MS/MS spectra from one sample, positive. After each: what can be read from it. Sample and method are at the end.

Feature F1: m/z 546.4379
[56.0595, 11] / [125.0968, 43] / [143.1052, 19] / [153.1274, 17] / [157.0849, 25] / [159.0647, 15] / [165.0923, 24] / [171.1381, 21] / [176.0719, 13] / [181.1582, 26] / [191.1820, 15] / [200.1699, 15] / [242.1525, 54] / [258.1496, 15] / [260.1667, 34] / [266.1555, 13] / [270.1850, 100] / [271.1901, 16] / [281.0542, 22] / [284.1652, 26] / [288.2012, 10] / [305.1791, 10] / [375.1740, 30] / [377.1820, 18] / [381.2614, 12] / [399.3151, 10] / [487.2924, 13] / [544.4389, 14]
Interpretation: By mass alone: 171.1381 C10H19O2+, 125.0968 C8H13O+. Ranked ion formulas (unconfirmed): C30H60NO7+, score 0.13. Elutes at 593 s.

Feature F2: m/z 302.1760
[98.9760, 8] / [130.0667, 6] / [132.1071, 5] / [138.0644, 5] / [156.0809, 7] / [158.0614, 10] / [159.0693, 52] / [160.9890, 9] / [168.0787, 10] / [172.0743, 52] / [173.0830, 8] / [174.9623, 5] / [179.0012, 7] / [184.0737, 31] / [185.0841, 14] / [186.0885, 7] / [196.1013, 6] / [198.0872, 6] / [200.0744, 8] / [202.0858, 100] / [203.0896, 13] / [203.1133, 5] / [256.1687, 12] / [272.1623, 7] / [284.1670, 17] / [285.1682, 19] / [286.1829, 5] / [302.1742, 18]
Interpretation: Precursor loses H2O to 284.1670. By mass alone: 156.0809 C11H10N+. Elutes at 246 s.

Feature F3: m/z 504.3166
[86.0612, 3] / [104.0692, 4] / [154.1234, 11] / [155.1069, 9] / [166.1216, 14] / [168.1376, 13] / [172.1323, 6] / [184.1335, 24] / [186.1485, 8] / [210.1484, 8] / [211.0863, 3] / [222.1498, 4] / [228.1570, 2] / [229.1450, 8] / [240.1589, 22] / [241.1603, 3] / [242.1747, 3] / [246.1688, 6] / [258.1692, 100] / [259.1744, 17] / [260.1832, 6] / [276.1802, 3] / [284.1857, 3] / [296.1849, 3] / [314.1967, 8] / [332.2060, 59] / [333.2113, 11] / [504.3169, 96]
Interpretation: By mass alone: 155.1069 C9H15O2+, 154.1234 C9H16NO+. Elutes at 277 s.

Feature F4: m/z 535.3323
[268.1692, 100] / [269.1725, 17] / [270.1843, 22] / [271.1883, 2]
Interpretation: Best ion formula, uncertain: C36H43N2O2+. This ion alone may not settle the call. Estimated probability 0.55. Elutes at 364 s.

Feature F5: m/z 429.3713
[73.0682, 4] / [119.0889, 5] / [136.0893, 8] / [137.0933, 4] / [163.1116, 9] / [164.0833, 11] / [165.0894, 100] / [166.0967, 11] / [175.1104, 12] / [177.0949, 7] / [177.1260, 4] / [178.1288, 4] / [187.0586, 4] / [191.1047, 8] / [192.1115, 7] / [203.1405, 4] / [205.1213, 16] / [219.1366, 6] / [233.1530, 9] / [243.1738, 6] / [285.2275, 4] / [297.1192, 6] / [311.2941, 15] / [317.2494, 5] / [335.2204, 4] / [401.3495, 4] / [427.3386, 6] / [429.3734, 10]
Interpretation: Ion formula C29H49O2+; adduct and structure open. Elutes at 680 s.

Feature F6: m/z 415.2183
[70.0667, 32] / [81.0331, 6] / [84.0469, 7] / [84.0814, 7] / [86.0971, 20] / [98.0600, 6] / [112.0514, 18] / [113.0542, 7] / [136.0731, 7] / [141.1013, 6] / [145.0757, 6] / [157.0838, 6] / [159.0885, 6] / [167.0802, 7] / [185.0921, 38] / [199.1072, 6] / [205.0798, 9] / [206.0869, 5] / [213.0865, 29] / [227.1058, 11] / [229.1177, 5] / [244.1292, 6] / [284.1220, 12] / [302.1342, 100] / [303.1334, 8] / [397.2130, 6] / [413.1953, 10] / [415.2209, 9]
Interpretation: Ion C18H31N4O7+, likely [M+H]+ of C18H30N4O7; structure open. Estimated probability 0.88. Elutes at 118 s.
Possible structures for C18H30N4O7 [M+H]+ (probability): CCC(C)C(N)C(=O)N1CCCC1C(=O)NC(CC(=O)O)C(=O)NC(C)C(=O)O (in silico), p=0.11 | CC(C)CC(N)C(=O)N1CCCC1C(=O)NC(CC(=O)O)C(=O)NC(C)C(=O)O (in silico), p=0.06 | something else, p=0.83

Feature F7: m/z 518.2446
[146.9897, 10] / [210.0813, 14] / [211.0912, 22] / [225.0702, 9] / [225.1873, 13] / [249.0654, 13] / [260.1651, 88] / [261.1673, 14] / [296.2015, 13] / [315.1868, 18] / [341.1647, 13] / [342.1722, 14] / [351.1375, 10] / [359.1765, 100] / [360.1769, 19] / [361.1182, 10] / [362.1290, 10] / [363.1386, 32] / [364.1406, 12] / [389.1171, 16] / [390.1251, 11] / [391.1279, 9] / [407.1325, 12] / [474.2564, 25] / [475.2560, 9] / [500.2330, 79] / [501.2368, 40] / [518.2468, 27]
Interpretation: Precursor loses H2O to 500.2330, CO2 to 474.2564. Elutes at 388 s.

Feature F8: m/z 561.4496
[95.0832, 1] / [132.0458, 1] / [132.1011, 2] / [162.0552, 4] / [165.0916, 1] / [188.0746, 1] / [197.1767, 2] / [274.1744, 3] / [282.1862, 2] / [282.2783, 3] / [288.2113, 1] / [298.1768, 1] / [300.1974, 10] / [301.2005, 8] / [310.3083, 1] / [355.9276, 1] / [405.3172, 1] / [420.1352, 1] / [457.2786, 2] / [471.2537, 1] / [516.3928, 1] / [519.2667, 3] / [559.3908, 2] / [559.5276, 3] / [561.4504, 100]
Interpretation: Precursor loses C2H7N to 516.3928. By mass alone: 165.0916 C10H13O2+. Elutes at 670 s.

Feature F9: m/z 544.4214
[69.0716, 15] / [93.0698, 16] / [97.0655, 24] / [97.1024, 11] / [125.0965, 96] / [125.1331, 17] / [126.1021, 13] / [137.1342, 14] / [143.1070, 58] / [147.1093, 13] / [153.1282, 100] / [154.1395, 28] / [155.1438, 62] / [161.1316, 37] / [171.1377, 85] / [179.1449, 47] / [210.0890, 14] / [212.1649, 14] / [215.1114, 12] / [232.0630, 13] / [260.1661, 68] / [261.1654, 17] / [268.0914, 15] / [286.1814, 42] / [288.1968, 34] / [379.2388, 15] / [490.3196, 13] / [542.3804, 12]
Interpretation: By mass alone: 161.1316 C12H17+, 155.1438 C10H19O+, 153.1282 C10H17O+, 143.1070 C8H15O2+, 125.0965 C8H13O+. Elutes at 572 s.

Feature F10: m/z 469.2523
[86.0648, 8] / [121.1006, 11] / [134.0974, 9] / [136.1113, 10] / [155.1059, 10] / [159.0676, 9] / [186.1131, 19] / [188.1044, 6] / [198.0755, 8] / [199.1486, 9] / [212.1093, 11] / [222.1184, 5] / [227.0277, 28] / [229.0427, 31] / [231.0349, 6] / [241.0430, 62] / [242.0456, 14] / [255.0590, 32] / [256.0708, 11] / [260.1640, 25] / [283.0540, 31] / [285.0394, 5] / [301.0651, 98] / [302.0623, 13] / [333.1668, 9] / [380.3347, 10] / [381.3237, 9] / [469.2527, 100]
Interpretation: By mass alone: 136.1113 C9H14N+, 121.1006 C9H13+. Elutes at 587 s.

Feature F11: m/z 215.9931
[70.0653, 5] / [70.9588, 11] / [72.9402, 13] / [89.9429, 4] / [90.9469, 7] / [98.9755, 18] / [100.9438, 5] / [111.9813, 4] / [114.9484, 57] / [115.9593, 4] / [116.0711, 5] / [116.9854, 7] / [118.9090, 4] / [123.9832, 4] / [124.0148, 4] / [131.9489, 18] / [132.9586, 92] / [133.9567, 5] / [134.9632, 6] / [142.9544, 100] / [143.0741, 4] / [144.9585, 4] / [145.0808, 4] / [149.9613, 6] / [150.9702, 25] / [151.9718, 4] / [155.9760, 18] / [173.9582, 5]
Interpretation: Reads as inorganic or metal-containing ion. Estimated probability 0.80. Elutes at 54 s.

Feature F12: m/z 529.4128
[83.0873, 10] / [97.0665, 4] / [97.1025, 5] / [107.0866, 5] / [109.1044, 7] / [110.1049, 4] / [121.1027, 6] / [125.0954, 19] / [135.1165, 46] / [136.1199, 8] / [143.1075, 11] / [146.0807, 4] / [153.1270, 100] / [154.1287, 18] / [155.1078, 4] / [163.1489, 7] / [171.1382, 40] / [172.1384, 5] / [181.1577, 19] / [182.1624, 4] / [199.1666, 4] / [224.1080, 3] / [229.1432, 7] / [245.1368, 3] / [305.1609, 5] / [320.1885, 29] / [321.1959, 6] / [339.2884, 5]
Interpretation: By mass alone: 171.1382 C10H19O2+, 163.1489 C12H19+, 135.1165 C10H15+. Elutes at 590 s.

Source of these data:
Source: Pseudomonas aeruginosa
Acquired on: impact
Setting: static 24-well plate, 37 C
Porcine gastric mucin % w/v: 0.5
Strain: PAO1
Medium: Romling artificial sputum medium
Time: 72 h
Title: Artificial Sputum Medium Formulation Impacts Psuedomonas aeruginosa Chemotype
Keywords: artificial sputum medium, ASM, Biofilm
Repository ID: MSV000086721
